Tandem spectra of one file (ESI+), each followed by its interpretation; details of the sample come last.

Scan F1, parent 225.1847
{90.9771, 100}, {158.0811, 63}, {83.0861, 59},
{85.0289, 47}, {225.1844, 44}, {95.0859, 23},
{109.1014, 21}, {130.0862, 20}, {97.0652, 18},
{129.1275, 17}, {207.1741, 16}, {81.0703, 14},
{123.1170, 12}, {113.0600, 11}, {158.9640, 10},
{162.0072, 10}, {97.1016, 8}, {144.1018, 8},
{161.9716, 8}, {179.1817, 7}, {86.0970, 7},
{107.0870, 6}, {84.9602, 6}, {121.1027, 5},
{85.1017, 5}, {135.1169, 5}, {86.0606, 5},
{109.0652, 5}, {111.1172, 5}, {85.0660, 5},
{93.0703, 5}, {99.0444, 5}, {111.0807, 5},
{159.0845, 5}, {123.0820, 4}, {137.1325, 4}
Composition C14H25O2+; not identified further. Observed at 208 s.
Fragment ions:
  81.0703 C6H9+
  83.0861 C6H11+
  85.0289 C4H5O2+
  85.1017 C6H13+
  93.0703 C7H9+
  95.0859 C7H11+
  97.0652 C6H9O+
  97.1016 C7H13+
  99.0444 C5H7O2+
  109.0652 C7H9O+
  109.1014 C8H13+
  111.0807 C7H11O+
  111.1172 C8H15+
  113.0600 C6H9O2+
  123.1170 C9H15+
  129.1275 C8H17O+ loss of C6H8O
  135.1169 C10H15+ loss of C4H10O2
  137.1325 C10H17+ loss of C4H8O2
  207.1741 C14H23O+ loss of H2O
  225.1844 C14H25O2+ (precursor)

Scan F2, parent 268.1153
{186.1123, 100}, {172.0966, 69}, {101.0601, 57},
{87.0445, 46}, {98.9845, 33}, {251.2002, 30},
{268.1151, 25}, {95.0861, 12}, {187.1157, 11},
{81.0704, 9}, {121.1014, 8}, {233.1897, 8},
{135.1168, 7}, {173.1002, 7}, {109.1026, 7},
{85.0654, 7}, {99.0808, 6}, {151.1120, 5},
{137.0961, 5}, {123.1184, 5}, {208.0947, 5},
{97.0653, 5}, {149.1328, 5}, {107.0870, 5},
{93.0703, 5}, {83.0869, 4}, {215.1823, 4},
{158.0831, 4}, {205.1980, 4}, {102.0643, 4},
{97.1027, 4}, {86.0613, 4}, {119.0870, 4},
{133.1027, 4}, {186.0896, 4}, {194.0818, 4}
Fragments with one fitting formula: 172.0966 C8H14NO3+, 137.0961 C9H13O+, 101.0601 C5H9O2+, 99.0808 C6H11O+, 95.0861 C7H11+, 87.0445 C4H7O2+, 85.0654 C5H9O+, 81.0704 C6H9+. Observed at 201 s.

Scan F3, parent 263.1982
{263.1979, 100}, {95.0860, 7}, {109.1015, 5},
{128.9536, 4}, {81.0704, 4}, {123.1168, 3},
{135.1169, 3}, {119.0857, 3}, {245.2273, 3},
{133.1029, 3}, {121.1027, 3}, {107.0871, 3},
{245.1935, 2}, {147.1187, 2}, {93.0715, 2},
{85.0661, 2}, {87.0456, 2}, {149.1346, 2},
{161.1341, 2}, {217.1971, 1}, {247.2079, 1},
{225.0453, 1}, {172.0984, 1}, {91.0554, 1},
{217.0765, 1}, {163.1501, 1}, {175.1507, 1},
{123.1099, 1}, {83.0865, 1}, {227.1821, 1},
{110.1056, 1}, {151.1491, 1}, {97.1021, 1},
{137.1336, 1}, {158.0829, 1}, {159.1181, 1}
Composition C15H28NaO2+; not identified further. This ion alone may not settle the call. Observed at 210 s.

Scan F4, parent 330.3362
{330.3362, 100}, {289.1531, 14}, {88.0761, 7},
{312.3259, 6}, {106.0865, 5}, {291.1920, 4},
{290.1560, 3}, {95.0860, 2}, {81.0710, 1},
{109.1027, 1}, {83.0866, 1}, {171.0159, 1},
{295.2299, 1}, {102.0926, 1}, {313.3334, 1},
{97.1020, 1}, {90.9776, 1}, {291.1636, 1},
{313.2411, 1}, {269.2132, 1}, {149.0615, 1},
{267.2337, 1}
Composition C20H44NO2+; not identified further. Observed at 203 s.

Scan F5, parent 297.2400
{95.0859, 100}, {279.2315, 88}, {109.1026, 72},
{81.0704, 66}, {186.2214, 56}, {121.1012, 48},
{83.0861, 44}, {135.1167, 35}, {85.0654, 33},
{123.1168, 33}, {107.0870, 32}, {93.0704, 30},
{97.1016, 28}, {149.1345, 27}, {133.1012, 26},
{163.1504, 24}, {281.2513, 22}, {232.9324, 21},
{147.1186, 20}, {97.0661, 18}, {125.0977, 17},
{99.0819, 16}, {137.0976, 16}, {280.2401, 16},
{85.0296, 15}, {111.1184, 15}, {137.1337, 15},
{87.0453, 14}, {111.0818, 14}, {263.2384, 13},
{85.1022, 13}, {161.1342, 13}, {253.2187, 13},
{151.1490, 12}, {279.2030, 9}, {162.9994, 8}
Fragments with one fitting formula: 97.1016 C7H13+, 95.0859 C7H11+, 93.0704 C7H9+, 81.0704 C6H9+. Observed at 205 s.

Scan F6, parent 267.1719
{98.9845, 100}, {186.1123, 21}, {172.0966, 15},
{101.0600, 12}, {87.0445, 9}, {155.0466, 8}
Tentatively Tributyl phosphate, CCCCOP(=O)(OCCCC)OCCCC (C12H27O4P, [M+H]+). Observed at 203 s.
Fragment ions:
  98.9845 H4O4P+
  155.0466 C4H12O4P+
Possible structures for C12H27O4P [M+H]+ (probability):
  Tributyl phosphate, CCCCOP(=O)(OCCCC)OCCCC, p=65%
  Triisobutyl phosphate, CC(C)COP(=O)(OCC(C)C)OCC(C)C, p=4%
  something else, p=31%

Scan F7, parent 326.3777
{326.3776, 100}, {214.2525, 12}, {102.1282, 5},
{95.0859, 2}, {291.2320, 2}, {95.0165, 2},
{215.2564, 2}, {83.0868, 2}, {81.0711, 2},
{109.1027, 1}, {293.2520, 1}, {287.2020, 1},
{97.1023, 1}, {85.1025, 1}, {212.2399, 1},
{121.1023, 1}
Tentative composition C22H48N+. The call may need more than this one scan. Observed at 210 s.
Fragment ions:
  102.1282 C6H16N+
  214.2525 C14H32N+
  326.3776 C22H48N+ (precursor)

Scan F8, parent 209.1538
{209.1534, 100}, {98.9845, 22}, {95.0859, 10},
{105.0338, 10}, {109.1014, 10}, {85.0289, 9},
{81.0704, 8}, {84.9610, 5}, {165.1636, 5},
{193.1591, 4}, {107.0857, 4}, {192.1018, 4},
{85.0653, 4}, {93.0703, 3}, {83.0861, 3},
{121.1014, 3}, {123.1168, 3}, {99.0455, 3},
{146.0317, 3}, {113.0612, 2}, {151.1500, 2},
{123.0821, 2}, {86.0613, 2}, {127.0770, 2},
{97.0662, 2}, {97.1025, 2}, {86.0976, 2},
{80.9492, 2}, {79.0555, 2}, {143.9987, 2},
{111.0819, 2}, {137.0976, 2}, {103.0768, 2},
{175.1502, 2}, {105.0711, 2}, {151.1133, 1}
Tentative composition C13H21O2+. The call may need more than this one scan. Observed at 202 s.
Fragment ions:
  81.0704 C6H9+
  83.0861 C6H11+
  85.0289 C4H5O2+
  85.0653 C5H9O+
  93.0703 C7H9+
  95.0859 C7H11+
  105.0338 C7H5O+
  107.0857 C8H11+
  109.1014 C8H13+
  121.1014 C9H13+ loss of C4H8O2
  123.1168 C9H15+ loss of C4H6O2
  165.1636 C12H21+ loss of CO2
  209.1534 C13H21O2+ (precursor)

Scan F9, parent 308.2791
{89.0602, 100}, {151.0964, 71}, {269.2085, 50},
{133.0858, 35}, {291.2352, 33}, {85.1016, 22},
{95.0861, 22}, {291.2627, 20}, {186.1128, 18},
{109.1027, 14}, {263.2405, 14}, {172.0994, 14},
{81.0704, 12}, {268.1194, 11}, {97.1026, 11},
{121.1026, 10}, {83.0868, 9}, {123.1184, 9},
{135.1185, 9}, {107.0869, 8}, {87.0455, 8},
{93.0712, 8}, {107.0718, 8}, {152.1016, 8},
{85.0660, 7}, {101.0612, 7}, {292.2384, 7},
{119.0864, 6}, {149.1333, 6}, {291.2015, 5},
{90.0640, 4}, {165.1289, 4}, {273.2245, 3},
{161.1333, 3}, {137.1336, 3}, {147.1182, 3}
Fragments with one fitting formula: 151.0964 C6H15O4+, 95.0861 C7H11+, 89.0602 C4H9O2+, 85.1016 C6H13+, 81.0704 C6H9+. Possible markers: 89.0602 (polyethylene glycol unit). Observed at 206 s.

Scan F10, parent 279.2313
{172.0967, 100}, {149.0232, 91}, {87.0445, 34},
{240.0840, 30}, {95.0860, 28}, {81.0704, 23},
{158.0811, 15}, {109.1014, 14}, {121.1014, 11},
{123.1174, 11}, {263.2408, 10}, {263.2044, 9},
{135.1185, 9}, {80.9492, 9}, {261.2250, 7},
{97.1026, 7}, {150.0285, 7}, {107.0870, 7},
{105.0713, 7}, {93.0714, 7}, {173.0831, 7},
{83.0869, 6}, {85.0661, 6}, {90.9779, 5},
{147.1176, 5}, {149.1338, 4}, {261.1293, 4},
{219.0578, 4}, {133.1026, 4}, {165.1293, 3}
Composition C18H31O2+; not identified further. Some main peaks are unassigned, so the spectrum may be mixed. Observed at 205 s.

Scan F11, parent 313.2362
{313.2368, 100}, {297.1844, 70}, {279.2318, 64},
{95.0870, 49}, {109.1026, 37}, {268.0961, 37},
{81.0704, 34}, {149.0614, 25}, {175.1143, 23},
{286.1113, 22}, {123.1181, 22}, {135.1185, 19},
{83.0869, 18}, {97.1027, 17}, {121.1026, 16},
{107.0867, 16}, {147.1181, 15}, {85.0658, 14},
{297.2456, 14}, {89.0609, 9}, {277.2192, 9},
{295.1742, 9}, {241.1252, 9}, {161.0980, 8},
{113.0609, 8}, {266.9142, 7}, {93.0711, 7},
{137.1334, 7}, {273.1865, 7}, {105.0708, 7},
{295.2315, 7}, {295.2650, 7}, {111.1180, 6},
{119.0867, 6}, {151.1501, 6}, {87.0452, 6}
Composition C18H33O4+; not identified further. This scan alone may not settle the call. Observed at 208 s.

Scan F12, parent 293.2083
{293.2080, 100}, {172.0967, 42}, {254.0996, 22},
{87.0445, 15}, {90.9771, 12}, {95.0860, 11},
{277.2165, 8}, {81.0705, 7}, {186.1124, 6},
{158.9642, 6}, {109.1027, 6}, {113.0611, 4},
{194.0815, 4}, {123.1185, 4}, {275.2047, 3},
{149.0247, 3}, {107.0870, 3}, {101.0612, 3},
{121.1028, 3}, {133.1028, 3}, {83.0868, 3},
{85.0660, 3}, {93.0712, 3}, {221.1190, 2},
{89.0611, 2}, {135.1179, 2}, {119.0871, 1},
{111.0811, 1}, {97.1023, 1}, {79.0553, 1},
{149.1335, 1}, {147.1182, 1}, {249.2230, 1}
Tentative composition C16H30NaO3+. This ion alone may not settle the call. Observed at 206 s.

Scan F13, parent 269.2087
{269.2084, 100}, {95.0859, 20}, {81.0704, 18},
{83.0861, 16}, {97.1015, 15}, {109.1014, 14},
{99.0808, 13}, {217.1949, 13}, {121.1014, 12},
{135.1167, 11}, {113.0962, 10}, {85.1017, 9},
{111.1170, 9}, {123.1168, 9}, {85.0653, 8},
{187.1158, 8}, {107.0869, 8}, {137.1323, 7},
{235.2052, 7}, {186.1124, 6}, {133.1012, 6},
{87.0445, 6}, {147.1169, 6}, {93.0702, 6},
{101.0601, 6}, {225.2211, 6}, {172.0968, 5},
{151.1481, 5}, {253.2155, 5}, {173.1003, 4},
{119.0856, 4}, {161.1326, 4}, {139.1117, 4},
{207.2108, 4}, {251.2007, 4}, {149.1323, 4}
Fragments with one fitting formula: 85.1017 C6H13+. Tentative formulas, best first: C14H30NaO3+, score 0.08. Observed at 207 s.

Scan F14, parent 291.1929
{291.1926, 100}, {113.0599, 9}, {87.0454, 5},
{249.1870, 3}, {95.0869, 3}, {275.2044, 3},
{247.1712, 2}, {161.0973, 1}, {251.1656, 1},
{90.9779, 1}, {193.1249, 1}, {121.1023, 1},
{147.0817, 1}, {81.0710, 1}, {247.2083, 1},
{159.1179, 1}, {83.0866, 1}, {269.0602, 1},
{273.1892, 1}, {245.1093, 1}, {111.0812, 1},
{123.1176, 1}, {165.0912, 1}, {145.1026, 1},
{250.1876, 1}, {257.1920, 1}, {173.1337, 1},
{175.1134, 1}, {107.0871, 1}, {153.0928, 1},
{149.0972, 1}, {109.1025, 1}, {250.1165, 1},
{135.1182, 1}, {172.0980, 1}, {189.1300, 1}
Composition C16H28NaO3+; not identified further. This ion alone may not settle the call. Observed at 200 s.

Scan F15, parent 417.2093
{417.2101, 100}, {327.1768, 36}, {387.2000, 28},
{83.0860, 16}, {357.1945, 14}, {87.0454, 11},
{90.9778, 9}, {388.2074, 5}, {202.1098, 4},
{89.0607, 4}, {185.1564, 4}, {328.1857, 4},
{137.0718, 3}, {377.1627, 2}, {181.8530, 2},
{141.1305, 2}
Precursor loses CH2O to 387.2000. Fragments with one fitting formula: 83.0860 C6H11+. Tentative formulas, best first: C24H33O4S+, score 0.14. Observed at 210 s.

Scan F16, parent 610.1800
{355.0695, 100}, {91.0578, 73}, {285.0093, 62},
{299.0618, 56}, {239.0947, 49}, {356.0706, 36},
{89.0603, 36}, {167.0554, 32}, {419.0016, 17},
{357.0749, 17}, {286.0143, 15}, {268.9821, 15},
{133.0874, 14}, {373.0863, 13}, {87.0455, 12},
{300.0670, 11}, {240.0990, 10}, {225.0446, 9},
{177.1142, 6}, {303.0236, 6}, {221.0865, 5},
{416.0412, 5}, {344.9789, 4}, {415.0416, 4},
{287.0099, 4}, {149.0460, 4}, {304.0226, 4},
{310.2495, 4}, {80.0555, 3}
Reads as siloxane background ion. Observed at 204 s.

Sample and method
Mass spectrometer: Q-Exactive
Preparation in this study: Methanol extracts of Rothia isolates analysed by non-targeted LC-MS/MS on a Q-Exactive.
Run type: medium control
Extract: methanol
Dataset: Rothia Isolates
